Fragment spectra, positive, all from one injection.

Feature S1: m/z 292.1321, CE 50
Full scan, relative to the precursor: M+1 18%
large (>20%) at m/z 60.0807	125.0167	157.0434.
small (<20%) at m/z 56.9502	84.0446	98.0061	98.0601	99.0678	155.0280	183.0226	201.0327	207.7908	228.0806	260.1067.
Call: Mass differences fit CH4O to 260.1067. By mass alone: 98.0601 C5H8NO+, 84.0446 C4H6NO+, 60.0807 C3H10N+. Candidate ion formulas, none certain: C11H22N3O4S+ 0.41; C19H18NO2+ 0.12. Elutes at 307 s.

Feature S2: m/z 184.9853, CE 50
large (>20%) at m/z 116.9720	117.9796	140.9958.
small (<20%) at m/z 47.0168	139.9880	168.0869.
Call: Likely inorganic or metal-containing ion. Elutes at 308 s.

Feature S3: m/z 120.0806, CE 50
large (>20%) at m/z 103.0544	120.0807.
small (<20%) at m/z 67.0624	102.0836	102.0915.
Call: Best ion formula, uncertain: C8H10N+. May be an in-source fragment. Elutes at 308 s.

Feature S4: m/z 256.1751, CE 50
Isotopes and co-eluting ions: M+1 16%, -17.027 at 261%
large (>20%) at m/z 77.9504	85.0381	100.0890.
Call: Best ion formula, uncertain: C10H26NO6+. Another ion of the same compound would help confirm this. Elutes at 308 s.

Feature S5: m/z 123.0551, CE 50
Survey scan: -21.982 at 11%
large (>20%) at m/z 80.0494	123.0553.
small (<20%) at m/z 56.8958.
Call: Ion C6H7N2O+, likely [M+H]+ of C6H6N2O; structure open. This scan alone may not settle the call. Elutes at 308 s.
Peak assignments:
80.0494 C5H6N+
123.0553 C6H7N2O+ precursor
Chance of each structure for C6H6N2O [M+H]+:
Nicotinamide, NC(=O)c1cccnc1 (39%)
Isonicotinamide, NC(=O)c1ccncc1 (9%)
4H-pyrrolo[1,2-e][1,2,5]oxadiazine, C1=NOc2cccn2C1 (5%)
something else (47%)

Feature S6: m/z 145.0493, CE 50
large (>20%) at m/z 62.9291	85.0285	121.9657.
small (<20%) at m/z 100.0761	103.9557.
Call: Composition C6H9O4+; not identified further. Some main peaks are unassigned, so the spectrum may be mixed. The spectrum may be mixed. Elutes at 308 s.

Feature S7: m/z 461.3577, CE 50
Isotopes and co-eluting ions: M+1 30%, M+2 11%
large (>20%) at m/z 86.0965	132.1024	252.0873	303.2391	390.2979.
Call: Best ion formula, uncertain: C24H49N2O6+. Elutes at 308 s.
Peak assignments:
86.0965 C5H12N+
132.1024 C6H14NO2+

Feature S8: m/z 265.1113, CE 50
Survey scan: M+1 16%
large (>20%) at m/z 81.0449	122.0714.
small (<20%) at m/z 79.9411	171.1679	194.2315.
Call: Best ion formula, uncertain: C12H17N4OS+. Likely class: Diazines. Elutes at 309 s.
Peak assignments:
81.0449 C4H5N2+
122.0714 C6H8N3+

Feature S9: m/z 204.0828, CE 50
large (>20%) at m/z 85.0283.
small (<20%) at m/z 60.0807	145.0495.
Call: By mass alone: 60.0807 C3H10N+. Candidate ion formulas, none certain: C9H12F2NO2+ 0.09. The spectrum may be mixed. Elutes at 309 s.

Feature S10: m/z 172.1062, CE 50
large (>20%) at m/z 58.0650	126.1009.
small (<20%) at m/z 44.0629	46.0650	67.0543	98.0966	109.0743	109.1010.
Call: Mass differences fit CH2O2 to 126.1009. By mass alone: 67.0543 C5H7+, 58.0650 C3H8N+, 46.0650 C2H8N+. The spectrum may be mixed. Elutes at 309 s.

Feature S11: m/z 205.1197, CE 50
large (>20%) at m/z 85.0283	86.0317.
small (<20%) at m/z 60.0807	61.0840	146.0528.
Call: By mass alone: 85.0283 C4H5O2+, 60.0807 C3H10N+. The spectrum may be mixed. Elutes at 309 s.

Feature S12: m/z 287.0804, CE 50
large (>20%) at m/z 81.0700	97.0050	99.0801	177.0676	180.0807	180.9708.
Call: Best ion formula, uncertain: C9H21O6P2+. Elutes at 309 s.
Peak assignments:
81.0700 C6H9+
97.0050 CH6O3P+
99.0801 C6H11O+
177.0676 C7H14O3P+
Chance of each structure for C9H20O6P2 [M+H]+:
CCC1(COP(C)(=O)OC)COP(C)(=O)OC1 (37%)
something else (63%)

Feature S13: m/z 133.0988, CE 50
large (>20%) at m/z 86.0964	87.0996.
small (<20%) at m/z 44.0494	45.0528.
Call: By mass alone: 86.0964 C5H12N+, 44.0494 C2H6N+. The spectrum may be mixed. Elutes at 310 s.

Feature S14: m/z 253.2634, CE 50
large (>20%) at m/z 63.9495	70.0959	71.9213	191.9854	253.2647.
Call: Best ion formula, uncertain: C16H33N2+. This scan alone may not settle the call. Some main peaks are unassigned, so the spectrum may be mixed. Elutes at 311 s.

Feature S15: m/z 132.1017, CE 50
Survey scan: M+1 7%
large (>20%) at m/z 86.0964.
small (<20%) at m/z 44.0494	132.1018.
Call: [M+H]+ of C6H13NO2; probably Leucine, CC(C)CC(N)C(=O)O or a near isomer. Elutes at 311 s.
Peak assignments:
44.0494 C2H6N+
86.0964 C5H12N+
132.1018 C6H14NO2+ precursor
Chance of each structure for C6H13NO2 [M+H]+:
Leucine, CC(C)CC(N)C(=O)O (41%)
something else (59%)

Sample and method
Organism: Homo sapiens (uninfected)
Mass spectrometer: Thermo Orbitrap Exploris 240
Health: uninfected
Material: red blood cells
Time: 8 h
Dose: 41 µM
This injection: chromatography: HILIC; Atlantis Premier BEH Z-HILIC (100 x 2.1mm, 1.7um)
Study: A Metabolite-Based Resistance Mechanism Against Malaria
